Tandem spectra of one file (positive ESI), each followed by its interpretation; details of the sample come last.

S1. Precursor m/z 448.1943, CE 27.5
111.0557; 5% <C5H7N2O+>
120.0447; 12% <C7H6NO+>
126.0665; 7% <C5H8N3O+>
132.0446; 19% <C8H6NO+>
134.0602; 7% <C8H8NO+>
151.0615; 7% <C6H7N4O+>
168.0882; 2%
202.0976; 12% <C11H12N3O+>
216.1134; 3%
230.0926; 8% <C12H12N3O2+>
232.1084; 4% <C12H14N3O2+>
242.0934; 3% <C13H12N3O2+>
257.1033; 5%
259.1191; 75%
284.1145; 9%
301.1407; 8%
302.1249; 27% <C14H16N5O3+ loss of C5H10N2O3>
406.1728; 12% <C18H24N5O6+ loss of CH2N2>
448.1942; 100% <C19H26N7O6+ (precursor)>
Identity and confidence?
Tentatively NC1=NC2NCC(CNc3ccc(C(=O)NC(CCC(=O)O)C(=O)O)cc3)NC2C(=O)N1 (C19H25N7O6, [M+H]+).
Chance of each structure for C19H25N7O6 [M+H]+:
  NC1=NC2NCC(CNc3ccc(C(=O)NC(CCC(=O)O)C(=O)O)cc3)NC2C(=O)N1 0.58
  something else 0.42

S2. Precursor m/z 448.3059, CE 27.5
57.0708; 6% <C4H9+>
70.0660; 15% <C4H8N+>
88.0764; 20% <C4H10NO+>
91.0545; 3%
102.0919; 15% <C5H12NO+>
132.0209; 6%
136.0155; 5%
147.0443; 21% <C9H7O2+>
175.0392; 39% <C10H7O3+>
180.0420; 8% <C9H8O4+•>
191.0708; 3%
219.0654; 72% <C12H11O4+>
256.2637; 42% <C16H34NO+ loss of C10H8O4>
448.3061; 100% <C26H42NO5+ (precursor)>
What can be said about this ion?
Ion formula probably C26H42NO5+.

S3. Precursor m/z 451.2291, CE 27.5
61.0293; 8% <C2H5O2+>
69.0344; 10% <C4H5O+>
71.0502; 4% <C4H7O+>
73.0289; 3%
81.0454; 5% <C4H5N2+>
81.0706; 9% <C6H9+>
85.0292; 16% <C4H5O2+>
95.0610; 13% <C5H7N2+>
97.0291; 6% <C5H5O2+>
111.0557; 35% <C5H7N2O+>
123.0556; 33% <C6H7N2O+>
125.0710; 4%
127.0390; 4% <C6H7O3+>
139.0393; 5% <C7H7O3+>
141.0660; 71% <C6H9N2O2+>
163.1231; 5% <C10H15N2+>
209.1287; 7% <C11H17N2O2+>
221.1286; 15% <C12H17N2O2+>
239.1391; 25% <C12H19N2O3+>
241.1550; 14% <C12H21N2O3+>
271.1655; 100% <C13H23N2O4+ loss of C6H12O6>
289.0718; 4%
289.1758; 25% <C13H25N2O5+ loss of C6H10O5>
433.2187; 31% <C19H33N2O9+ loss of H2O>
451.2294; 64% <C19H35N2O10+ (precursor)>
Identity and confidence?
C19H35N2O10+; most likely C19H34N2O10 as [M+H]+. No structure assigned.

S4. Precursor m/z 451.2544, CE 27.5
55.0552; 28% <C4H7+>
67.0551; 52% <C5H7+>
69.0344; 24% <C4H5O+>
69.0707; 22% <C5H9+>
71.0500; 22% <C4H7O+>
79.0550; 41% <C6H7+>
81.0343; 28% <C5H5O+>
81.0706; 100% <C6H9+>
83.0499; 16% <C5H7O+>
83.0863; 21% <C6H11+>
85.0291; 39% <C4H5O2+>
85.0654; 13% <C5H9O+>
91.0549; 43% <C7H7+>
93.0706; 42% <C7H9+>
95.0497; 11% <C6H7O+>
95.0862; 97% <C7H11+>
97.0290; 14% <C5H5O2+>
97.0655; 20% <C6H9O+>
105.0707; 37% <C8H9+>
107.0858; 21% <C8H11+>
109.0286; 11% <C6H5O2+>
109.0653; 11% <C7H9O+>
109.1017; 13% <C8H13+>
119.0860; 39% <C9H11+>
121.1015; 19% <C9H13+>
123.0809; 12% <C8H11O+>
127.0395; 24% <C6H7O3+>
133.1014; 36% <C10H13+>
161.1327; 60% <C12H17+>
179.1433; 59% <C12H19O+>
197.1542; 22% <C12H21O2+>
287.0548; 12%
287.1636; 12% <C18H23O3+ loss of C3H16O7>
305.1746; 22% <C18H25O4+ loss of C3H14O6>
323.1855; 29% <C18H27O5+ loss of C3H12O5>
341.1959; 71% <C18H29O6+ loss of C3H10O4>
Annotation?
C21H39O10+; most likely C21H38O10 as [M+H]+. No structure assigned.

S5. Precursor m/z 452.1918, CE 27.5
81.0706; 4% <C6H9+>
98.0970; 3%
109.0653; 5% <C7H9O+>
110.0970; 3%
151.0391; 14% <C8H7O3+>
166.0866; 6% <C9H12NO2+>
205.0498; 18% <C11H9O4+>
229.0858; 3%
231.1017; 56% <C14H15O3+>
233.0810; 5% <C13H13O4+>
272.1283; 43% <C16H18NO3+ loss of C6H12O6>
290.1388; 96% <C16H20NO4+ loss of C6H10O5>
452.1920; 100% <C22H30NO9+ (precursor)>
Annotation?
C22H30NO9+; most likely C22H29NO9 as [M+H]+. No structure assigned.

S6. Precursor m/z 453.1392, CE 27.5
69.0343; 3%
85.0291; 10% <C4H5O2+>
97.0290; 5% <C5H5O2+>
119.0495; 4% <C8H7O+>
123.0443; 61% <C7H7O2+>
139.0391; 100% <C7H7O3+>
147.0441; 18% <C9H7O2+>
151.0392; 5% <C8H7O3+>
161.0598; 5% <C10H9O2+>
163.0391; 8% <C9H7O3+>
165.0548; 17% <C9H9O3+>
207.0653; 5% <C11H11O4+>
273.0757; 3%
291.0864; 33% <C15H15O6+ loss of C6H10O5>
291.1330; 3%
Best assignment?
Tentatively Catechin 7-O-glucopyranoside, OCC1OC(Oc2cc(O)c3c(c2)OC(c2ccc(O)c(O)c2)C(O)C3)C(O)C(O)C1O or a related isomer (C21H24O11, [M+H]+).
Chance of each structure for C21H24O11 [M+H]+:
  Catechin 7-O-glucopyranoside, OCC1OC(Oc2cc(O)c3c(c2)OC(c2ccc(O)c(O)c2)C(O)C3)C(O)C(O)C1O 0.09
  Catechin-5-O-glucoside, OCC1OC(Oc2cc(O)cc3c2CC(O)C(c2ccc(O)c(O)c2)O3)C(O)C(O)C1O 0.05
  something else 0.86

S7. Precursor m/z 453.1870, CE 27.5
69.0343; 7% <C4H5O+>
85.0291; 10% <C4H5O2+>
97.0290; 5% <C5H5O2+>
123.0444; 13% <C7H7O2+>
138.0915; 5% <C8H12NO+>
139.0391; 19% <C7H7O3+>
140.0709; 4% <C7H10NO2+>
147.0443; 3%
154.0501; 4% <C7H8NO3+>
163.0392; 4%
227.0821; 3%
228.1025; 10% <C14H14NO2+>
242.1053; 5%
243.1130; 6% <C14H15N2O2+>
245.1286; 8% <C14H17N2O2+>
246.1124; 5% <C14H16NO3+>
255.1132; 4%
273.1236; 16% <C15H17N2O3+ loss of C6H12O6>
274.1076; 5% <C15H16NO4+ loss of C6H13NO5>
291.0885; 3%
291.1340; 100% <C15H19N2O4+ loss of C6H10O5>
453.1914; 4% <C21H29N2O9+ (precursor)>
Annotation?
Ion formula probably C21H29N2O9+.

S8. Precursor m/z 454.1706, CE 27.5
61.0290; 3%
69.0343; 11% <C4H5O+>
70.0658; 4%
81.0343; 4% <C5H5O+>
85.0291; 14% <C4H5O2+>
96.0447; 3%
97.0290; 6% <C5H5O2+>
124.0760; 6% <C7H10NO+>
141.0546; 6% <C7H9O3+>
150.0550; 4%
152.0707; 7% <C8H10NO2+>
168.0656; 4% <C8H10NO3+>
178.0495; 6% <C9H8NO3+>
196.0607; 11% <C9H10NO4+>
200.1071; 7% <C13H14NO+>
218.1178; 9% <C13H16NO2+>
228.1025; 15% <C14H14NO2+>
229.0856; 3%
246.1127; 16% <C14H16NO3+>
262.1062; 6%
274.1074; 43% <C15H16NO4+ loss of C6H12O6>
292.1176; 100% <C15H18NO5+ loss of C6H10O5>
Annotation?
C21H28NO10+; most likely C21H27NO10 as [M+H]+. No structure assigned.

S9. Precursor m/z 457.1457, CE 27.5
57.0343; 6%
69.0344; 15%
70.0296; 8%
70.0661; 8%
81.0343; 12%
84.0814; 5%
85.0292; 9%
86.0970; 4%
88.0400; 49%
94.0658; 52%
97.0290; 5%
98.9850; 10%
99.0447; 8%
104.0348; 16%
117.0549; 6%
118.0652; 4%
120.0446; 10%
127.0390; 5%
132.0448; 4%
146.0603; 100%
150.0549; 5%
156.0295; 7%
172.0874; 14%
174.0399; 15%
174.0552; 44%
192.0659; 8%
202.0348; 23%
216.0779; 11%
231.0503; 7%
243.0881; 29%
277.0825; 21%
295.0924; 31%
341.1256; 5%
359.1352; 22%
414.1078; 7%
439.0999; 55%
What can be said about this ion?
Neutral losses: C6H10O5 to 295.0924, C6H12O6 to 277.0825. Small ions: 172.0874 C10H10N3+, 156.0295 C6H6NO4+, 127.0390 C6H7O3+, 117.0549 C5H9O3+, 104.0348 C3H6NO3+, 99.0447 C5H7O2+, 94.0658 C6H8N+, 88.0400 C3H6NO2+, 85.0292 C4H5O2+.

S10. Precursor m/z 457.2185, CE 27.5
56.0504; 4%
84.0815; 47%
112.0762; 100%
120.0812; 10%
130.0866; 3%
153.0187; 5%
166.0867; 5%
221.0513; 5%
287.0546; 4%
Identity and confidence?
Small ions: 120.0812 C8H10N+, 112.0762 C6H10NO+, 84.0815 C5H10N+. Commonly read as 84.0815 (lysine or pipecolate immonium), though other structures fit.

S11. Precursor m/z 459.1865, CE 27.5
55.0551; 13% <C4H7+>
57.0708; 8% <C4H9+>
67.0551; 12% <C5H7+>
69.0343; 7% <C4H5O+>
79.0550; 15% <C6H7+>
81.0343; 9% <C5H5O+>
81.0706; 12% <C6H9+>
85.0291; 13% <C4H5O2+>
87.0811; 39% <C5H11O+>
91.0549; 13% <C7H7+>
93.0704; 9% <C7H9+>
95.0497; 9% <C6H7O+>
95.0861; 6% <C7H11+>
97.0289; 6% <C5H5O2+>
97.0653; 4% <C6H9O+>
97.1017; 4% <C7H13+>
105.0704; 11% <C8H9+>
107.0860; 7% <C8H11+>
109.1013; 5% <C8H13+>
117.0702; 4% <C9H9+>
119.0859; 5% <C9H11+>
121.0648; 5% <C8H9O+>
131.0859; 6% <C10H11+>
133.1015; 7% <C10H13+>
145.0648; 5% <C10H9O+>
147.0442; 6% <C9H7O2+>
165.0909; 6% <C10H13O2+>
193.0498; 14% <C10H9O4+>
197.0447; 14% <C9H9O5+>
211.0603; 100% <C10H11O5+>
265.1069; 19% <C14H17O5+ loss of C7H14O6>
267.1229; 6% <C14H19O5+ loss of C7H12O6>
349.2165; 4%
367.2270; 15%
385.2375; 14%
441.2625; 5%
Which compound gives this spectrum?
C21H31O11+; most likely C21H30O11 as [M+H]+. No structure assigned.

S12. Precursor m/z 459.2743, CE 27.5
55.0551; 17% <C4H7+>
57.0707; 6% <C4H9+>
67.0551; 24% <C5H7+>
69.0707; 7% <C5H9+>
79.0549; 24% <C6H7+>
81.0342; 11% <C5H5O+>
81.0706; 24% <C6H9+>
83.0863; 6% <C6H11+>
85.0291; 7% <C4H5O2+>
87.0811; 25% <C5H11O+>
91.0549; 22% <C7H7+>
93.0705; 15% <C7H9+>
95.0497; 15% <C6H7O+>
95.0862; 10% <C7H11+>
97.1018; 7% <C7H13+>
105.0703; 18% <C8H9+>
107.0496; 10% <C7H7O+>
107.0860; 14% <C8H11+>
109.1016; 11% <C8H13+>
117.0703; 8% <C9H9+>
119.0859; 8% <C9H11+>
121.0652; 6% <C8H9O+>
125.0965; 6% <C8H13O+>
129.0700; 6% <C10H9+>
131.0856; 8% <C10H11+>
133.1012; 17% <C10H13+>
143.0855; 6% <C11H11+>
145.1013; 6% <C11H13+>
151.1116; 6% <C10H15O+>
193.0497; 11% <C10H9O4+>
197.0445; 9% <C9H9O5+>
211.0602; 64% <C10H11O5+>
265.1070; 9% <C14H17O5+ loss of C13H22O>
367.2268; 20% <C24H31O3+ loss of C3H8O3>
385.2373; 34% <C24H33O4+ loss of C3H6O2>
459.2743; 100% <C27H39O6+ (precursor)>
What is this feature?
C27H39O6+; most likely C27H38O6 as [M+H]+. No structure assigned.

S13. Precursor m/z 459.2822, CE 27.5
69.0708; 8% <C5H9+>
70.0660; 15% <C4H8N+>
74.0609; 7% <C3H8NO+>
86.0972; 100% <C5H12N+>
87.0811; 5% <C5H11O+>
113.0714; 9% <C5H9N2O+>
126.0553; 8% <C6H8NO2+>
153.0660; 4%
157.1338; 9% <C8H17N2O+>
185.1288; 3%
197.0924; 16% <C9H13N2O3+>
211.0603; 12% <C10H11O5+>
215.1029; 8% <C9H15N2O4+>
245.1864; 6% <C12H25N2O3+>
279.0863; 6%
300.1921; 12% <C14H26N3O4+ loss of C7H13NO3>
328.1870; 7% <C15H26N3O5+ loss of C6H13NO2>
What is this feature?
C21H39N4O7+; most likely C21H38N4O7 as [M+H]+. No structure assigned.

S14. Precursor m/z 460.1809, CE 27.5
61.0293; 3%
69.0343; 6% <C4H5O+>
70.0660; 100% <C4H8N+>
81.0343; 4% <C5H5O+>
84.0450; 5% <C4H6NO+>
85.0291; 19% <C4H5O2+>
86.0971; 9% <C5H12N+>
97.0290; 7% <C5H5O2+>
127.0396; 4% <C6H7O3+>
138.0553; 4% <C7H8NO2+>
145.0495; 4%
177.0549; 4% <C10H9O3+>
181.0491; 6% <C9H9O4+>
205.0496; 12% <C11H9O4+>
211.0605; 4%
223.0603; 53% <C11H11O5+>
225.0756; 4%
267.0864; 12% <C13H15O6+ loss of C7H15NO5>
280.1189; 5% <C14H18NO5+ loss of C6H12O6>
385.1150; 4%
442.1712; 95% <C20H28NO10+ loss of H2O>
460.1815; 8% <C20H30NO11+ (precursor)>
What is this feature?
Ion formula probably C20H30NO11+.

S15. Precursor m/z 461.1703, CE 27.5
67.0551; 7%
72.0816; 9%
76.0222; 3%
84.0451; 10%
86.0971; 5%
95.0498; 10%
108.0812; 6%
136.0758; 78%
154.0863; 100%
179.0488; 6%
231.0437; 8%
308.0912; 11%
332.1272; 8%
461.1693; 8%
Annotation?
Small ions: 154.0863 C8H12NO2+, 136.0758 C8H10NO+, 108.0812 C7H10N+, 95.0498 C6H7O+, 84.0451 C4H6NO+, 72.0816 C4H10N+. Commonly read as 136.0758 (tyrosine immonium), though other structures fit.

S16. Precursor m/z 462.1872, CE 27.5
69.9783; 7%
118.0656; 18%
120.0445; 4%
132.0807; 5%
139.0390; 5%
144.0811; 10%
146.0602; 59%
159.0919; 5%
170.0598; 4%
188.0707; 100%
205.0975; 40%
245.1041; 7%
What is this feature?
Formula candidates: C22H28N3O8+, score 0.66. Top candidate: [M+H]+ of C22H27N3O8. Under C22H28N3O8+: fragments: 205.0975 C11H13N2O2+, 188.0707 C11H10NO2+, 170.0598 C11H8NO+, 159.0919 C10H11N2+, 146.0602 C9H8NO+, 144.0811 C10H10N+, 139.0390 C7H7O3+, 132.0807 C9H10N+, 118.0656 C8H8N+.

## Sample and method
Source given for the study: Pleuropterus multiflorus
Mass spectrometer: Q Exactive
Data set: Reference metabolome of Pleuropterus multiflorus, several tissues, redundant spectra removed
